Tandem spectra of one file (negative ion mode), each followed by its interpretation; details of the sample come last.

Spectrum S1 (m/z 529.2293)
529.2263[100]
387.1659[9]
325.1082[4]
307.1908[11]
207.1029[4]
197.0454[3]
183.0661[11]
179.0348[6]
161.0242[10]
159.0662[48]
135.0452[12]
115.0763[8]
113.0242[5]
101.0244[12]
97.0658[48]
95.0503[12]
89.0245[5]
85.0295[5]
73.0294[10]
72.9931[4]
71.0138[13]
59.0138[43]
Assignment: Low-mass fragments fit 115.0763 C6H11O2-, 113.0242 C5H5O3-, 101.0244 C4H5O3-, 97.0658 C6H9O-, 95.0503 C6H7O-, 89.0245 C3H5O3-, 85.0295 C4H5O2-, 73.0294 C3H5O2-, 72.9931 C2HO3-, 71.0138 C3H3O2-, 59.0138 C2H3O2-. Formula: undetermined. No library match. Energy setting: 27.5.

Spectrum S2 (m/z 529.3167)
529.3163[100] <C31H45O7- precursor>
519.1358[1]
511.3017[1]
478.6880[1]
471.3891[1]
437.3043[2]
435.2914[1] <C29H39O3- loss of C2H6O4>
423.2888[3]
409.3092[1]
405.2781[2]
391.3014[1] <C28H39O->
377.2835[1]
293.2123[2] <C18H29O3->
271.9927[1]
165.8512[1]
161.0241[1] <C9H5O3->
157.0594[1]
133.0296[1] <C8H5O2->
111.0085[1] <C5H3O3->
61.9882[1]
60.9928[2] <CHO3->
59.0139[7] <C2H3O2->
Assignment: Ion formula probably C31H45O7-. Energy setting: 27.5.

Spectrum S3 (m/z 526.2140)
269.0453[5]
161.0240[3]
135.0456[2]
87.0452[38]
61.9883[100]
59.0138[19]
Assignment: Low-mass fragments fit 87.0452 C4H7O2-, 59.0138 C2H3O2-. Formula: undetermined. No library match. Energy setting: 27.5.

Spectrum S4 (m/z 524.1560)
524.1569[6] <C27H26NO10- precursor>
464.1356[4]
187.0401[18] <C11H7O3->
163.0402[15] <C9H7O3->
146.0330[4]
145.0295[100] <C9H5O2->
143.0503[15] <C10H7O->
119.0503[15] <C8H7O->
117.0347[31] <C8H5O->
59.0138[9] <C2H3O2->
Assignment: Ion formula probably C27H26NO10-. Energy setting: 27.5.

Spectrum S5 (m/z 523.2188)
523.2198[100] <C26H35O11- precursor>
362.1700[10]
361.1656[97] <C20H25O6->
346.1425[9]
195.1022[6] <C11H15O3->
179.0713[10] <C10H11O3->
179.0353[7] <C9H7O4->
165.0556[27] <C9H9O3->
147.0452[7] <C9H7O2->
139.0401[12] <C7H7O3->
135.0453[10] <C8H7O2->
124.0166[18] <C6H4O3-•>
122.0375[12] <C7H6O2-•>
121.0295[15] <C7H5O2->
113.0244[7] <C5H5O3->
101.0244[14] <C4H5O3->
89.0246[10] <C3H5O3->
85.0294[10] <C4H5O2->
73.0287[6]
71.0131[19] <C3H3O2->
61.9876[9]
59.0131[29] <C2H3O2->
Assignment: Tentatively Secoisolariciresinol monoglucoside, COc1cc(CC(CO)C(COC2OC(CO)C(O)C(O)C2O)Cc2ccc(O)c(OC)c2)ccc1O or a related isomer (C26H36O11, [M-H]-). Likely class: Lignan glycosides. Energy setting: 27.5.
Ranked candidates for C26H36O11 [M-H]-: Secoisolariciresinol monoglucoside, COc1cc(CC(CO)C(COC2OC(CO)C(O)C(O)C2O)Cc2ccc(O)c(OC)c2)ccc1O: 55% | something else: 45%

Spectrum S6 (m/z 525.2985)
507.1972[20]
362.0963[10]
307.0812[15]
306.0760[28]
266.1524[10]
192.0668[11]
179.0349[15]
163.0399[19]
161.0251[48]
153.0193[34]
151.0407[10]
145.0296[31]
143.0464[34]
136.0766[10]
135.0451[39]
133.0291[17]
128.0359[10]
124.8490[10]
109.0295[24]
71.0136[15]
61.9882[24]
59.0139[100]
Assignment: Low-mass fragments fit 143.0464 C5H7N2O3-, 128.0359 C5H6NO3-, 109.0295 C6H5O2-, 71.0136 C3H3O2-, 59.0139 C2H3O2-. Formula: undetermined. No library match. Energy setting: 27.5.

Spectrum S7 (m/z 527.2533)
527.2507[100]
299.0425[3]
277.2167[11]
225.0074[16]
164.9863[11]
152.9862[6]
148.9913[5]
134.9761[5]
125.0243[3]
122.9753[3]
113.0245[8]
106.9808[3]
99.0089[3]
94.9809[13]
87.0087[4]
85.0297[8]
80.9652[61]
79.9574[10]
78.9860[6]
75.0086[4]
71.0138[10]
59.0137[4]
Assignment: Tentative formulas, best first: C23H43O11S- (91% of fragment height). Assuming C23H43O11S-: fragment formulas: 225.0074 C6H9O7S-, 164.9863 C4H5O5S-, 152.9862 C3H5O5S-, 148.9913 C4H5O4S-, 134.9761 C3H3O4S-, 125.0243 C6H5O3-, 122.9753 C2H3O4S-, 113.0245 C5H5O3-, 106.9808 C2H3O3S-, 99.0089 C4H3O3-, 94.9809 CH3O3S-, 87.0087 C3H3O3-, 85.0297 C4H5O2-, 80.9652 HO3S-, 78.9860 CH3O2S-, 75.0086 C2H3O3-, 71.0138 C3H3O2-, 59.0137 C2H3O2-. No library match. Energy setting: 27.5.

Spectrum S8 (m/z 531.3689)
59.0138[100] <C2H3O2->
Assignment: Ion formula probably C32H51O6-. Energy setting: 27.5.

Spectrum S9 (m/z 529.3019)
294.2158[8]
293.2122[100] <C18H29O3->
275.2015[6] <C18H27O2->
253.0928[31] <C9H17O8->
223.1338[6] <C13H19O3->
195.1388[8] <C12H19O2->
161.0456[3]
119.0348[2]
113.0245[5] <C5H5O3->
101.0244[8] <C4H5O3->
89.0244[7] <C3H5O3->
85.0295[2]
71.0138[8] <C3H3O2->
59.0138[26] <C2H3O2->
Assignment: Tentatively the lipid MGMG 18:3;O (C27H46O10, [M-H]-). Energy setting: 27.5.

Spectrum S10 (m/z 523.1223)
487.1431[9]
326.0970[8]
325.0926[100]
325.0540[7]
307.0825[8] <C15H15O7->
265.0726[8] <C13H13O6->
205.0498[12]
187.0401[70] <C11H7O3->
164.0719[7]
163.0400[33] <C9H7O3->
161.0606[8] <C10H9O2->
159.0448[6] <C10H7O2->
146.0328[5]
145.0295[92] <C9H5O2->
135.0452[6] <C8H7O2->
119.0503[25] <C8H7O->
117.0346[14] <C8H5O->
113.0245[9] <C5H5O3->
89.0243[5] <C3H5O3->
88.9881[29] <C2HO4->
61.9882[24]
59.0136[5] <C2H3O2->
Assignment: Ion formula probably C21H28ClO13-. Energy setting: 27.5.

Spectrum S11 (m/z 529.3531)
59.0138[100] <C2H3O2->
Assignment: Ion formula probably C32H49O6-. Energy setting: 27.5.

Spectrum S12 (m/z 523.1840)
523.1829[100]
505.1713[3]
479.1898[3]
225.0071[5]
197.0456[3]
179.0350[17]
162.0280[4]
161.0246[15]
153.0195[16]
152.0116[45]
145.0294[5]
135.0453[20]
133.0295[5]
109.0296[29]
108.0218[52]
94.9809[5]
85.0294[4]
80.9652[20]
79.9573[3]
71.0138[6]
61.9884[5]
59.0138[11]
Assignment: Low-mass fragments fit 109.0296 C6H5O2-, 85.0294 C4H5O2-, 71.0138 C3H3O2-, 59.0138 C2H3O2-. Tentative formulas, best first: C28H32N2O4PS- (94% of fragment height). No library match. Energy setting: 27.5.

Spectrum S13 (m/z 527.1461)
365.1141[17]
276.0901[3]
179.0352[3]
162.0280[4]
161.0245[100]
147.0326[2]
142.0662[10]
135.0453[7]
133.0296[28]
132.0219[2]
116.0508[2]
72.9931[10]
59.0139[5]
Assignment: Tentative formulas, best first: C29H23N2O8- (88% of fragment height). The first would be C29H24N2O8 as [M-H]-. Assuming C29H23N2O8-: fragments: 365.1141 C20H17N2O5-, 161.0245 C9H5O3-, 142.0662 C10H8N-, 135.0453 C8H7O2-, 133.0296 C8H5O2-, 72.9931 C2HO3-, 59.0139 C2H3O2-. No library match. Energy setting: 27.5.

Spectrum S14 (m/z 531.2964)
531.2960[100] <C30H43O8- precursor>
513.2867[3] <C30H41O7- loss of H2O>
501.2833[1]
487.3064[2] <C29H43O6- loss of CO2>
483.2748[2]
470.3014[1]
469.2953[11]
468.2879[7] <C29H40O5-•>
453.2644[6] <C28H37O5- loss of C2H6O3>
452.2870[2]
451.2852[11] <C29H39O4- loss of CH4O4>
450.2773[5] <C29H38O4-•>
439.2853[2] <C28H39O4- loss of C2H4O4>
435.2534[2]
433.2750[1] <C29H37O3- loss of CH6O5>
411.2887[1]
377.2897[1]
375.2695[1] <C27H35O->
359.2380[1]
75.0088[4] <C2H3O3->
73.0295[2] <C3H5O2->
59.0138[1] <C2H3O2->
Assignment: The ion is C30H43O8-. Energy setting: 27.5.

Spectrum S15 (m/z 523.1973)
523.1979[8] <C29H31O9- precursor>
362.1685[9]
361.1654[100] <C20H25O6->
343.1550[18] <C20H23O5->
325.1441[15]
319.1548[9]
317.1392[25]
301.1442[7]
299.1288[9] <C18H19O4->
289.1448[5] <C17H21O4->
283.1335[5]
271.1338[12] <C17H19O3->
175.0397[5] <C10H7O3->
174.0322[20] <C10H6O3-•>
162.0278[5]
161.0244[96] <C9H5O3->
150.0323[13] <C8H6O3-•>
149.0245[7] <C8H5O3->
146.0375[9]
133.0296[47] <C8H5O2->
61.9883[6]
59.0138[15] <C2H3O2->
Assignment: Ion formula probably C29H31O9-. Energy setting: 27.5.

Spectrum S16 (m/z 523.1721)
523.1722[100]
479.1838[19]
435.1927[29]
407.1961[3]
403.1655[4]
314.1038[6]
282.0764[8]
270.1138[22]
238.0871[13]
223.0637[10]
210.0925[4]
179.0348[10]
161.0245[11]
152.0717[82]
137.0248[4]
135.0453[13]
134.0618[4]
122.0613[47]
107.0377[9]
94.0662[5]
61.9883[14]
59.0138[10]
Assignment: Mass differences fit CO2 to 479.1838. Low-mass fragments fit 152.0717 C8H10NO2-, 122.0613 C7H8NO-, 94.0662 C6H8N-, 59.0138 C2H3O2-. Formula: undetermined. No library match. Energy setting: 27.5.

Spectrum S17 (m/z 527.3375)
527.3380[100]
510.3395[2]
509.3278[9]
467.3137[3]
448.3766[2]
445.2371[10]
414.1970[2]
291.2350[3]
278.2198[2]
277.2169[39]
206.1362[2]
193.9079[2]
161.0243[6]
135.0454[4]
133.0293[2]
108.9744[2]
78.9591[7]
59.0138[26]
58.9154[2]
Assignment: Ion formula probably C32H47O6-. Energy setting: 27.5.

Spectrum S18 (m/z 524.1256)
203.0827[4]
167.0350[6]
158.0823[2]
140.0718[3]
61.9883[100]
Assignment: Tentative formulas, best first: C32H18N3O5- (95% of fragment height). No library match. Energy setting: 27.5.

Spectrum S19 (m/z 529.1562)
529.1564[16] <C23H29O14- precursor>
487.1460[12] <C21H27O13- loss of C2H2O>
469.1339[2]
164.0433[2]
163.0401[50] <C9H7O3->
146.0329[3]
145.0296[100] <C9H5O2->
119.0503[26] <C8H7O->
117.0347[29] <C8H5O->
89.0245[4]
71.0139[4]
59.0139[5] <C2H3O2->
Assignment: Tentatively CC(=O)OC1C(OC2(CO)OC(CO)C(O)C2OC(=O)C=Cc2ccc(O)cc2)OC(CO)C(O)C1O or a related isomer (C23H30O14, [M-H]-). Energy setting: 27.5.
Ranked candidates for C23H30O14 [M-H]-: CC(=O)OC1C(OC2(CO)OC(CO)C(O)C2OC(=O)C=Cc2ccc(O)cc2)OC(CO)C(O)C1O: 19% | something else: 81%

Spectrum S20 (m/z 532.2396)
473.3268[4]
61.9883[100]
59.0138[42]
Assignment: Low-mass fragments fit 59.0138 C2H3O2-. Tentative formulas, best first: C24H38NO12- (69% of fragment height). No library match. Energy setting: 27.5.

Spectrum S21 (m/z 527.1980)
365.1824[3]
328.1183[4]
310.1070[2]
189.0665[4]
161.0238[2]
137.0241[3]
135.0450[4]
116.9284[5]
113.0246[2]
101.0240[2]
99.9257[2]
89.0244[56] <C3H5O3->
88.9881[100] <C2HO4->
88.0042[5]
87.0089[4]
71.0139[4] <C3H3O2->
61.9880[2]
60.9931[17] <CHO3->
59.0139[11] <C2H3O2->
Assignment: Ion formula probably C21H35O15-. Energy setting: 27.5.

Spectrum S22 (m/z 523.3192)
488.3485[10]
487.3428[100] <C30H47O5- loss of HCl>
468.2068[7]
415.8258[8]
415.4646[7]
396.3084[7]
250.1764[7]
103.1342[9]
102.8878[7]
Assignment: Tentatively Asiatic Acid, CC1CCC2(C(=O)O)CCC3(C)C(=CCC4C5(C)CC(O)C(O)C(C)(CO)C5CCC43C)C2C1C (C30H48O5, [M+Cl]-). Energy setting: 27.5.
Ranked candidates for C30H48O5 [M+Cl]-: Asiatic Acid, CC1CCC2(C(=O)O)CCC3(C)C(=CCC4C5(C)CC(O)C(O)C(C)(CO)C5CCC43C)C2C1C: 61% | euscaphic acid, CC1CCC2(C(=O)O)CCC3(C)C(=CCC4C5(C)CC(O)C(O)C(C)(C)C5CCC43C)C2C1(C)O: 4% | something else: 35%

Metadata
Study organism: Perilla frutescens
Instrument: Q Exactive
Data set: Reference metabolome of Perilla frutescens, several tissues, redundant spectra removed
